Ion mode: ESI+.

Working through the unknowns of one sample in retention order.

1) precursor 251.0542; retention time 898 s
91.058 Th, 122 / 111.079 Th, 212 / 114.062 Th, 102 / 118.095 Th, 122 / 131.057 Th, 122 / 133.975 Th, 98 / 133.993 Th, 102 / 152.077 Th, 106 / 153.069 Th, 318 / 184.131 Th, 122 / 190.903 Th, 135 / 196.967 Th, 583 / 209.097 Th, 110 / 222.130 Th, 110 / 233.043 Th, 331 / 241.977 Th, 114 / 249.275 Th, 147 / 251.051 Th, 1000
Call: Precursor loses H2O to 233.043.

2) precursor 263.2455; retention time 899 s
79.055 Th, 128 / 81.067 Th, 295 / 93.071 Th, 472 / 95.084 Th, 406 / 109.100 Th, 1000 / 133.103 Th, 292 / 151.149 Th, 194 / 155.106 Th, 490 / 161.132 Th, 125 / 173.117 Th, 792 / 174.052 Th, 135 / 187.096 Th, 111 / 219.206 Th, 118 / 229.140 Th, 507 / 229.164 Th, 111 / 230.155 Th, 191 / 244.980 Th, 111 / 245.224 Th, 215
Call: No confident match or formula.

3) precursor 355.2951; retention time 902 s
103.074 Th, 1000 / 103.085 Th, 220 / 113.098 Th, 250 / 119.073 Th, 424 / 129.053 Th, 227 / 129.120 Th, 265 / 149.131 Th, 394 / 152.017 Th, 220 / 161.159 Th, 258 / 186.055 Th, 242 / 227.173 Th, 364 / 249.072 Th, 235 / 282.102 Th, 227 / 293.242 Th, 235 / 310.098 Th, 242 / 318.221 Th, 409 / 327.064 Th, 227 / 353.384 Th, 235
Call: Fragments with one fitting formula: 113.098 C7H13O+, 103.085 C4H11N2O+.

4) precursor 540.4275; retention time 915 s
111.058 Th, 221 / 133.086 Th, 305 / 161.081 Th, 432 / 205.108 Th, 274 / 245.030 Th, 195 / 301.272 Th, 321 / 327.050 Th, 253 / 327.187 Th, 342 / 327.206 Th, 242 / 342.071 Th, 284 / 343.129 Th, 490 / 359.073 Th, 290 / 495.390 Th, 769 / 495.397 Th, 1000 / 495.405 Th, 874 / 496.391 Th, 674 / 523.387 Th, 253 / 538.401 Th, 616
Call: Precursor loses CH3NO to 495.405.

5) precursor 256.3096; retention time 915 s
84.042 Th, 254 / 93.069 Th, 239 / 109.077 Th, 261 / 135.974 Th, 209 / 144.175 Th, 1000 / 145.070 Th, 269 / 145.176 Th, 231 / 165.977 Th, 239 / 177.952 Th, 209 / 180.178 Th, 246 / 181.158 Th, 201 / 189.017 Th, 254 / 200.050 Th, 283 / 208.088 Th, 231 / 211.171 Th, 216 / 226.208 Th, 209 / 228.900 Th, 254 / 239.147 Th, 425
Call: Unknown.

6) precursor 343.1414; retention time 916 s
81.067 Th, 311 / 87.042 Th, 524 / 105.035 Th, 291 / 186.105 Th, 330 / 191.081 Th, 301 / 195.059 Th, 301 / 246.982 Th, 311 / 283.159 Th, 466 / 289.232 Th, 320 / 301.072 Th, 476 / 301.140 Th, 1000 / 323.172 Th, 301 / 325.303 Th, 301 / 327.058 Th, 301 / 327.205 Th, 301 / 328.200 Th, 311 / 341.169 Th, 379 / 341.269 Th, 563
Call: No annotation.

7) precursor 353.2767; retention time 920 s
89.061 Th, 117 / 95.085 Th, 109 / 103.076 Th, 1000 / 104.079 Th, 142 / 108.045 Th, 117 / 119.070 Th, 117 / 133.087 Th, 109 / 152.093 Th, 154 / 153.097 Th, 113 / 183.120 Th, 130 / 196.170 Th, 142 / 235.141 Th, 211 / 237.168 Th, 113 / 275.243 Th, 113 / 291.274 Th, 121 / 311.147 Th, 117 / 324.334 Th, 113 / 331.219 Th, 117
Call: Fragments with one fitting formula: 119.070 C5H11O3+, 89.061 C4H9O2+.

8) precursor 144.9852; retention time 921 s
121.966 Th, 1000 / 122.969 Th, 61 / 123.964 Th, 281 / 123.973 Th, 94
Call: Ion formula probably C5H2N2NaS+. A better scan would help confirm this. Much of the strong signal is not assigned to this ion.

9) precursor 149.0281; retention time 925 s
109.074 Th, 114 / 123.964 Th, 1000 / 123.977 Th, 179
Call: Likely inorganic or metal-containing ion. A better scan would help confirm this. Confidence 0.50.

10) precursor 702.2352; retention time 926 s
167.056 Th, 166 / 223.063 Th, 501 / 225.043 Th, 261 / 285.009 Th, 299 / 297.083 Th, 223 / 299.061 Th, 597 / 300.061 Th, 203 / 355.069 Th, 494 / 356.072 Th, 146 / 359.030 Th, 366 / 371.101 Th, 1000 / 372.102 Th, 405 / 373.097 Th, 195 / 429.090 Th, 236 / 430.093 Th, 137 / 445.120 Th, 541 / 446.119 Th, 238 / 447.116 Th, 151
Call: Likely siloxane background ion. Confidence 0.95.

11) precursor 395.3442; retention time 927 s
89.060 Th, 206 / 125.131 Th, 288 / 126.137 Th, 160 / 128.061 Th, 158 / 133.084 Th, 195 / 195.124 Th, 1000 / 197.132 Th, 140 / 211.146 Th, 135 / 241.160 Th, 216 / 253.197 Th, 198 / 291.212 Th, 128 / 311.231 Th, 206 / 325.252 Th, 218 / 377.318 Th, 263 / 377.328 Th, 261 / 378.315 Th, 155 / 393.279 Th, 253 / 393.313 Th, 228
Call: Precursor loses NH3 to 378.315, H2O to 377.328. Fragments with one fitting formula: 125.131 C9H17+, 89.060 C4H9O2+. Commonly read as 89.060 (polyethylene glycol unit), though other structures fit.

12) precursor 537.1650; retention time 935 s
167.055 Th, 175 C5H11O6+ / 223.064 Th, 605 / 225.039 Th, 608 C10H9O6+ / 268.838 Th, 121 / 285.010 Th, 146 C7H9O12+ / 286.009 Th, 137 / 299.060 Th, 1000 C9H15O11+ / 301.045 Th, 146 / 301.057 Th, 150 C12H13O9+ / 327.049 Th, 252 C17H11O7+ / 327.197 Th, 242 C21H27O3+ / 355.060 Th, 360 / 355.072 Th, 430 / 356.064 Th, 201 / 357.065 Th, 207 C11H17O13+ / 371.099 Th, 873 C16H19O10+ / 372.104 Th, 268 / 533.015 Th, 131
Call: Ion formula probably C25H29O13+. Confidence 0.54.

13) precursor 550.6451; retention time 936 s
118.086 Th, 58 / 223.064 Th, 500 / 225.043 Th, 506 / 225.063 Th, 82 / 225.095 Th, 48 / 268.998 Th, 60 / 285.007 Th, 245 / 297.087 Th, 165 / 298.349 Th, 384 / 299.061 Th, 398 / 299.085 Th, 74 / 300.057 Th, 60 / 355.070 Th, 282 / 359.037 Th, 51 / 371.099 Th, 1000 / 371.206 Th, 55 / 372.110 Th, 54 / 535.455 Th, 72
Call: Likely siloxane background ion. Confidence 0.95.

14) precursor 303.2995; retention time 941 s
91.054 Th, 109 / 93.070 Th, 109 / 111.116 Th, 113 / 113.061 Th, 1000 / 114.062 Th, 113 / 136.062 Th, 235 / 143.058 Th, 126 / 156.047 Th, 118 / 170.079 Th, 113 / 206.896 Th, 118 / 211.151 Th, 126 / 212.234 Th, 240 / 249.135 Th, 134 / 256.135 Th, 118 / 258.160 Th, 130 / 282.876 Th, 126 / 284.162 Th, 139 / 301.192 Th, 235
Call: Precursor loses C3H9NO2 to 212.234. Fragments with one fitting formula: 111.116 C8H15+.

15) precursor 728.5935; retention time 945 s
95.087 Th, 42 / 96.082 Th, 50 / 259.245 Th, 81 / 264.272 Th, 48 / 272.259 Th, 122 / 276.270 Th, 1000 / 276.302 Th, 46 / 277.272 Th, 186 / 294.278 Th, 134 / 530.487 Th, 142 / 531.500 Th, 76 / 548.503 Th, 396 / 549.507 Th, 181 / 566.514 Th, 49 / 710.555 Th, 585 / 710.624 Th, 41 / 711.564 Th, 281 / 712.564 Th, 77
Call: Candidate ion formulas, none certain: C45H78NO6+ (score 0.30, explains 89%). Precursor loses NH3 to 711.564.

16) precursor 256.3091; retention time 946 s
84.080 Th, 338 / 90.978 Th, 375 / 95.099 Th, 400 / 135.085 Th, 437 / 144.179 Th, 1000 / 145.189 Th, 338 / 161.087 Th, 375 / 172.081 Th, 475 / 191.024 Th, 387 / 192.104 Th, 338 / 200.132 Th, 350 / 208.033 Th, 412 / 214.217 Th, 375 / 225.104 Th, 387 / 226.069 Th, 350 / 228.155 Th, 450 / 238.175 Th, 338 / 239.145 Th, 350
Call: Unknown.

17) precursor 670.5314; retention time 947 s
133.083 Th, 41 / 283.262 Th, 1000 C18H35O2+ / 284.267 Th, 259 / 653.478 Th, 112 / 653.503 Th, 47 C38H69O8+
Call: Ion formula probably C38H72NO8+. Confidence 0.54.

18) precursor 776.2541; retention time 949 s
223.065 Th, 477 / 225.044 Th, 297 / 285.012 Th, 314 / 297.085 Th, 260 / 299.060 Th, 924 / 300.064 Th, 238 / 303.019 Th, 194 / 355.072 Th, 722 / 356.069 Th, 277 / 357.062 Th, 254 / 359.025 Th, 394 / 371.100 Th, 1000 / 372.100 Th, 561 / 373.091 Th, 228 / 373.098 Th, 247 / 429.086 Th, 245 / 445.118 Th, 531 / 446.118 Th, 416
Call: Likely siloxane background ion. Confidence 0.95.

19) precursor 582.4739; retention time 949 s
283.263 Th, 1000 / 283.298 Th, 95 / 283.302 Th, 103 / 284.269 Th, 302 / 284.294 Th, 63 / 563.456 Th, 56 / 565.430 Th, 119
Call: Candidate ion formulas, none certain: C34H64NO6+ (score 0.17, explains 71%).

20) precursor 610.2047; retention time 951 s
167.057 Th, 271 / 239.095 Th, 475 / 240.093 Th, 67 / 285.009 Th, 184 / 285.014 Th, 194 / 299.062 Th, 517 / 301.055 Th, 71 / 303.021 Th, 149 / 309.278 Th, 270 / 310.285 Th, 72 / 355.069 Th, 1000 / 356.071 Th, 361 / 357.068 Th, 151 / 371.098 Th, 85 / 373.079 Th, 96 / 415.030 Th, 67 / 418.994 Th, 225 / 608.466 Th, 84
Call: Likely siloxane background ion. A better scan would help confirm this. Confidence 0.93.

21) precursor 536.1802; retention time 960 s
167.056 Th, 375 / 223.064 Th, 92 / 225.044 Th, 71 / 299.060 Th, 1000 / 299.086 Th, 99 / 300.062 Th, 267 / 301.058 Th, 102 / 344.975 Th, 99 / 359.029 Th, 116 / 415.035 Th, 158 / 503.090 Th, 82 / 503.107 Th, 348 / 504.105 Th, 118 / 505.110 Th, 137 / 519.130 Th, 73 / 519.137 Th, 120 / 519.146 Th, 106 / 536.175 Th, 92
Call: Likely siloxane background ion. Confidence 0.95.

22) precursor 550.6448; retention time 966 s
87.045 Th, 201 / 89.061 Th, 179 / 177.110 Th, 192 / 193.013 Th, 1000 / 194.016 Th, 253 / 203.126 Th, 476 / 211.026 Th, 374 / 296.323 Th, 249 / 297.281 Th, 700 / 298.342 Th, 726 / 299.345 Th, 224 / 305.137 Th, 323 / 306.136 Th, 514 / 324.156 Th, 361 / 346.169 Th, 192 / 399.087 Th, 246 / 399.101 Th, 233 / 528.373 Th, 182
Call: Fragments with one fitting formula: 89.061 C4H9O2+, 87.045 C4H7O2+. Commonly read as 89.061 (polyethylene glycol unit), though other structures fit.

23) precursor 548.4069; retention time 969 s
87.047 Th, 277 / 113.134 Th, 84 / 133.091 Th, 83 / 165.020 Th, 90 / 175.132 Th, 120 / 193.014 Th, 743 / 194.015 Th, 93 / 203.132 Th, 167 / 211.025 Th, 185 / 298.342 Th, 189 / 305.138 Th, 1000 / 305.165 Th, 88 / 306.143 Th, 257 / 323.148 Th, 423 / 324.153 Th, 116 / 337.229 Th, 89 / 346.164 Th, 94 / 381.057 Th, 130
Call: Ion formula probably C33H55O6+. The selected precursor is its M+1 isotope peak. Confidence 0.62.

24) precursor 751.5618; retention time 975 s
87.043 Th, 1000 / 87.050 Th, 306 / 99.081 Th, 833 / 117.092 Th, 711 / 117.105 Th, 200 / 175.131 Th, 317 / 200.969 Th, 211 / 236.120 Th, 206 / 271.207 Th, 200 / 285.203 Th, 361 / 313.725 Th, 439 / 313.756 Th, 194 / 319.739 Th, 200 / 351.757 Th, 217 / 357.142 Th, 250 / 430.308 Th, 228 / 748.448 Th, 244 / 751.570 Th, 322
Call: Fragments with one fitting formula: 87.043 C4H7O2+.

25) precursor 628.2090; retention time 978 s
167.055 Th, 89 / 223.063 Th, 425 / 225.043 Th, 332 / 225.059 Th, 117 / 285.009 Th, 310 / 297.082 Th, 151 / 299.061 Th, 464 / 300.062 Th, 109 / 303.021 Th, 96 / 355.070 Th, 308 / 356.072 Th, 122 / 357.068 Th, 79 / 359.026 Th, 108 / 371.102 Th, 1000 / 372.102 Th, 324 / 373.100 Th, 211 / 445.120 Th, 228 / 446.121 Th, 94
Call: Likely siloxane background ion. Confidence 0.95.
